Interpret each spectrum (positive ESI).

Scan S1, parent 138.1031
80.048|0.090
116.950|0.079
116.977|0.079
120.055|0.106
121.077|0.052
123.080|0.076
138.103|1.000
Best ion formula, uncertain: C7H12N3+. It comes off at 14.0 min.

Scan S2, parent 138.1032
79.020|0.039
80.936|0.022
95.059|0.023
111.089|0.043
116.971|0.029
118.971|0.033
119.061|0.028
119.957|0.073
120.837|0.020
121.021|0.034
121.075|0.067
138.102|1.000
Best ion formula, uncertain: C7H12N3+. A better scan would help confirm this. It comes off at 14.1 min.

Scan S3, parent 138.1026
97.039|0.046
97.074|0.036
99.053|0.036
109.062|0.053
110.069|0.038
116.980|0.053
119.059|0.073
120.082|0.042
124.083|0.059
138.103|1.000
Best ion formula, uncertain: C7H12N3+. It comes off at 14.1 min.

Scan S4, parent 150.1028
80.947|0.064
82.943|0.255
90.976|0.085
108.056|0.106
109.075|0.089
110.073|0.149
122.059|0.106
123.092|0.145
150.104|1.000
Best ion formula, uncertain: C8H12N3+. A better scan would help confirm this. It comes off at 14.1 min.

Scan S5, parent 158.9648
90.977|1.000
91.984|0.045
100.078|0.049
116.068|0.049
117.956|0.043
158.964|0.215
Likely salt cluster ion: C2H2O4Na3+. A better scan would help confirm this. Estimated probability 0.93. It comes off at 14.1 min.

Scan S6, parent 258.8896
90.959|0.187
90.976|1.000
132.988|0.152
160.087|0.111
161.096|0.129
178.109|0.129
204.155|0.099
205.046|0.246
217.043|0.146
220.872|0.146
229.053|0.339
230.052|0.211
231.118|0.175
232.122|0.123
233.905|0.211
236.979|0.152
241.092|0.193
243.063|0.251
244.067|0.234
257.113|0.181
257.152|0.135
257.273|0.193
Likely salt cluster ion: CH5O4Cl2Na3K+. A better scan would help confirm this. Estimated probability 0.94. It comes off at 14.2 min.

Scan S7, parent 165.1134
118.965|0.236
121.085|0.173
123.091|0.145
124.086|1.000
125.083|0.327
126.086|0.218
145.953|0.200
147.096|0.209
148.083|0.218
Low-mass fragments fit 121.085 C5H13O3+. Candidate ion formulas, none certain: C8H13N4+, score 0.14. It comes off at 14.2 min.

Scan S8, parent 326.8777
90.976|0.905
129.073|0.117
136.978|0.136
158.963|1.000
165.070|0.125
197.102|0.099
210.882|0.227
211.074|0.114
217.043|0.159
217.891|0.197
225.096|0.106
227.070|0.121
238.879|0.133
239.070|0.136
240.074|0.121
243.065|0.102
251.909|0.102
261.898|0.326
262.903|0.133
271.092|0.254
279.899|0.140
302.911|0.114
Likely salt cluster ion: C2H4O4Cl2F3Na3K+. A better scan would help confirm this. Estimated probability 0.93. It comes off at 14.2 min.

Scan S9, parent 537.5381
165.933|0.011
254.249|0.021
281.259|0.013
281.297|0.114 "C18H37N2+"
282.187|0.023
282.229|0.025
282.280|1.000 "C18H36NO+"
283.283|0.119
299.307|0.169 "C18H39N2O+"
300.311|0.039
310.313|0.013
471.792|0.013
489.812|0.031
494.953|0.010
537.537|0.532 "C34H69N2O2+ precursor"
[M+H]+ of C34H68N2O2; a weak lead is N-[2-(hexadecanoylamino)ethyl]hexadecanamide, CCCCCCCCCCCCCCCC(=O)NCCNC(=O)CCCCCCCCCCCCCCC or something close to it. Estimated probability 0.68. It comes off at 14.2 min.
Chance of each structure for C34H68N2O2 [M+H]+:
  N-[2-(hexadecanoylamino)ethyl]hexadecanamide, CCCCCCCCCCCCCCCC(=O)NCCNC(=O)CCCCCCCCCCCCCCC 0.68
  none of these 0.32

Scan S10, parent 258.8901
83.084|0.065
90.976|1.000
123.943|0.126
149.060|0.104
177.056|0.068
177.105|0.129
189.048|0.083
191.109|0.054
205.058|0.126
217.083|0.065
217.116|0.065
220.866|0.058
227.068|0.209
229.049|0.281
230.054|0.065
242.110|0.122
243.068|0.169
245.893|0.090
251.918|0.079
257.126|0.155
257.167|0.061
Likely salt cluster ion: CH5O4Cl2Na3K+. A better scan would help confirm this. Estimated probability 0.94. It comes off at 14.2 min.

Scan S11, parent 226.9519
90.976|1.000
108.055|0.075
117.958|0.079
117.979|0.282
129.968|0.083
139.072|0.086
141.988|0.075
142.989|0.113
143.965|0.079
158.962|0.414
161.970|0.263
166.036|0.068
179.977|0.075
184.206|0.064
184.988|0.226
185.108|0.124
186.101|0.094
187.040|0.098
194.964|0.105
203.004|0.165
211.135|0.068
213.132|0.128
Likely inorganic or metal-containing ion. A better scan would help confirm this. Estimated probability 0.78. It comes off at 14.2 min.

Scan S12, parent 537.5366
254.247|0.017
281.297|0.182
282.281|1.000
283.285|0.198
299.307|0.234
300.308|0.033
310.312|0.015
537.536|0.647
Composition C34H69N2O2+; not identified further. It comes off at 14.3 min.

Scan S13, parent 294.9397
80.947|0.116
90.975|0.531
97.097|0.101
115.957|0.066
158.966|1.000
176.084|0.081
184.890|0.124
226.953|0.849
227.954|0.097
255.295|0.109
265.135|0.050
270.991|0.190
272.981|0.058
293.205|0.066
Likely salt cluster ion: C4O4F6Na3+. Estimated probability 0.97. It comes off at 14.3 min.

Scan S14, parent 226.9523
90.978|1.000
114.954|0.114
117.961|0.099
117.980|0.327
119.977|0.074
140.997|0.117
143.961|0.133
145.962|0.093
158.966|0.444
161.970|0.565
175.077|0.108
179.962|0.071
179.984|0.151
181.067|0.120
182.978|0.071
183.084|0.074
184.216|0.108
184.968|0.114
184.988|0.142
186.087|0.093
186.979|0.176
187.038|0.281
Likely inorganic or metal-containing ion. Estimated probability 0.80. It comes off at 14.3 min.

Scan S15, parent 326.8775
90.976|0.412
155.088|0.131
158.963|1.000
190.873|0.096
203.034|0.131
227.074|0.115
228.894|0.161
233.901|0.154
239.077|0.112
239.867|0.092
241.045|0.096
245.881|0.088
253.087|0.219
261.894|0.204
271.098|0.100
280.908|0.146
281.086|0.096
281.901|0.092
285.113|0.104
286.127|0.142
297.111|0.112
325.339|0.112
Likely salt cluster ion: C2H4O4Cl2F3Na3K+. A better scan would help confirm this. Estimated probability 0.93. It comes off at 14.3 min.

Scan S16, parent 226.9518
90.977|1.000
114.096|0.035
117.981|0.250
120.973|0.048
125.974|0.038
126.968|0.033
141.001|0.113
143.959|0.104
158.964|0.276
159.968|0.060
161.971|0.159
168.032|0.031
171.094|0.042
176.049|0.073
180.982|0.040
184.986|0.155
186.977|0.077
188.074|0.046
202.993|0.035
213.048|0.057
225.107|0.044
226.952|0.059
Likely inorganic or metal-containing ion. Estimated probability 0.80. It comes off at 14.3 min.

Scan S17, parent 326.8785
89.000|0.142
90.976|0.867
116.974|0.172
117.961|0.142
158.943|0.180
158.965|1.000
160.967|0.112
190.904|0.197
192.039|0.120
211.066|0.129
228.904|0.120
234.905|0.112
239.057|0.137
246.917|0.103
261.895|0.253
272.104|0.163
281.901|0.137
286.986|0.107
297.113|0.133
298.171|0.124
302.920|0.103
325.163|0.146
Likely salt cluster ion: C2H4O4Cl2F3Na3K+. A better scan would help confirm this. Estimated probability 0.92. It comes off at 14.3 min.

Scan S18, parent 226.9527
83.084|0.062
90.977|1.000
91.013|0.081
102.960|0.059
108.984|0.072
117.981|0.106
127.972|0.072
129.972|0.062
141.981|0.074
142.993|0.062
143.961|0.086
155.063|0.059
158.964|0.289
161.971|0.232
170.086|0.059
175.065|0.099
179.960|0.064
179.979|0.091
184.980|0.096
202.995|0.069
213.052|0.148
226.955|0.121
Likely inorganic or metal-containing ion. A better scan would help confirm this. Estimated probability 0.78. It comes off at 14.3 min.

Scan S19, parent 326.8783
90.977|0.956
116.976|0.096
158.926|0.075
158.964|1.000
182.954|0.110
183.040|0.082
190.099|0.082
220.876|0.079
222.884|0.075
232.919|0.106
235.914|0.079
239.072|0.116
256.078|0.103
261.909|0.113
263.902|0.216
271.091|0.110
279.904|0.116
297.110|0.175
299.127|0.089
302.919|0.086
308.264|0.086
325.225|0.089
Likely salt cluster ion: C2H4O4Cl2F3Na3K+. A better scan would help confirm this. Estimated probability 0.92. It comes off at 14.3 min.

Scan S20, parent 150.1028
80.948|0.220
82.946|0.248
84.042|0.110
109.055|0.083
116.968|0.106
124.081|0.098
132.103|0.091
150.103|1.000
Best ion formula, uncertain: C8H12N3+. A better scan would help confirm this. It comes off at 14.4 min.

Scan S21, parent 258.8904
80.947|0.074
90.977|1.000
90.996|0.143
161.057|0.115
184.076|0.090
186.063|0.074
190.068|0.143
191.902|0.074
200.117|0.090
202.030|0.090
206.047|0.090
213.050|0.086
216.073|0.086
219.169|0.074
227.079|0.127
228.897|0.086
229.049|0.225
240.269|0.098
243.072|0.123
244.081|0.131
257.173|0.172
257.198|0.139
Likely inorganic or metal-containing ion. A better scan would help confirm this. Estimated probability 0.64. It comes off at 14.4 min.

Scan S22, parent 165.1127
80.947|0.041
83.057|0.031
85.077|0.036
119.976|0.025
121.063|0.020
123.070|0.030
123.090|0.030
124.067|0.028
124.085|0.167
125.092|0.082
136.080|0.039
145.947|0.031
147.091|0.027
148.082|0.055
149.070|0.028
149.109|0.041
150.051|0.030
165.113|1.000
Best ion formula, uncertain: C8H13N4+. A better scan would help confirm this. It comes off at 14.4 min.

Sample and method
Species: Citrus sinensis
MS platform: maXis 4G
Study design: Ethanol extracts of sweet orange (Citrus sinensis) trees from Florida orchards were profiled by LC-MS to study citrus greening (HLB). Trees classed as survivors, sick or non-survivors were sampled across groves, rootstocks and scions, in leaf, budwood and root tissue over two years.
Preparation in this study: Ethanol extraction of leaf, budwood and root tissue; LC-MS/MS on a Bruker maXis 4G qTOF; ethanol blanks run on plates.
Sample: material: Budwood; extract: ethanol; setting: orchard grove; strain: Hamlin scion; genotype: rootstock Swingle; disease rating: 1
Title: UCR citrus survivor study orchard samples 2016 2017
